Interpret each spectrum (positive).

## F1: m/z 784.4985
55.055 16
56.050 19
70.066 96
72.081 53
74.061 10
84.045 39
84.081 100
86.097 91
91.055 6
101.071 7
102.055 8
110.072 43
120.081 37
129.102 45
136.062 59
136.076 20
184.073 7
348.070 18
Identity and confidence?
Fragments with one fitting formula: 120.081 C8H10N+, 102.055 C4H8NO2+, 101.071 C4H9N2O+, 91.055 C7H7+, 86.097 C5H12N+, 84.081 C5H10N+, 84.045 C4H6NO+, 74.061 C3H8NO+, 72.081 C4H10N+, 70.066 C4H8N+, 56.050 C3H6N+, 55.055 C4H7+. tR 6.2 min.

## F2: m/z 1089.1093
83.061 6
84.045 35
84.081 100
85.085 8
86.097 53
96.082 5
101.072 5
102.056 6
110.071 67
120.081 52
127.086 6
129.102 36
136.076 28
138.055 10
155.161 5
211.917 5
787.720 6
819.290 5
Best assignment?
Fragments with one fitting formula: 120.081 C8H10N+, 110.071 C5H8N3+, 102.056 C4H8NO2+, 101.072 C4H9N2O+, 86.097 C5H12N+, 84.081 C5H10N+, 84.045 C4H6NO+, 83.061 C4H7N2+. tR 6.3 min.

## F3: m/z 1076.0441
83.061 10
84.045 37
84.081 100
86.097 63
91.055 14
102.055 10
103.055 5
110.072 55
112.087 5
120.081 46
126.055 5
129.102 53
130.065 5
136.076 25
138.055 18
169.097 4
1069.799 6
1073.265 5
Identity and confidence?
Fragments with one fitting formula: 130.065 C9H8N+, 120.081 C8H10N+, 110.072 C5H8N3+, 103.055 C8H7+, 102.055 C4H8NO2+, 91.055 C7H7+, 86.097 C5H12N+, 84.081 C5H10N+, 84.045 C4H6NO+, 83.061 C4H7N2+. tR 6.2 min.

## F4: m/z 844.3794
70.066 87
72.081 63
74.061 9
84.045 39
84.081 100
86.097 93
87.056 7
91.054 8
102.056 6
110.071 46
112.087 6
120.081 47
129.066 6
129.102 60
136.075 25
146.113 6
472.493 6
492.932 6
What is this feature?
Fragments with one fitting formula: 129.066 C5H9N2O2+, 120.081 C8H10N+, 112.087 C5H10N3+, 110.071 C5H8N3+, 102.056 C4H8NO2+, 91.054 C7H7+, 87.056 C3H7N2O+, 86.097 C5H12N+, 84.081 C5H10N+, 84.045 C4H6NO+, 74.061 C3H8NO+, 72.081 C4H10N+, 70.066 C4H8N+. tR 6.3 min.

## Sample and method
Mass spectrometer: Q Exactive
Study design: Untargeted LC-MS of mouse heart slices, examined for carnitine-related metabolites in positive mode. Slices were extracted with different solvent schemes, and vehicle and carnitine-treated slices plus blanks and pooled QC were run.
Method: C8 column, positive mode, Q Exactive
Run type: pooled QC
Project: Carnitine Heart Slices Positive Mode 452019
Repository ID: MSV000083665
